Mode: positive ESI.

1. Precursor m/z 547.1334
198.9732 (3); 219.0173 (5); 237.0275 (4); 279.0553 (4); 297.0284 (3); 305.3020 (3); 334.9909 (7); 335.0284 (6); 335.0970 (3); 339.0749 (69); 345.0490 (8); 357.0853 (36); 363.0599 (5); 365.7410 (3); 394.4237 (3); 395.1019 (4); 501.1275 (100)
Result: Candidate ion formulas, none certain: C26H24N2NaO10+ (score 0.11, explains 84%); C22H28ClN2O12+ (score 0.08, explains 87%). Neutral losses: CH2O2 to 501.1275. Observed at 3.1 min.

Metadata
Species: Saponaria officinalis
Mass spectrometer: Orbitrap Fusion
Setting: botanical garden, adult live plants
Material: leaf
Data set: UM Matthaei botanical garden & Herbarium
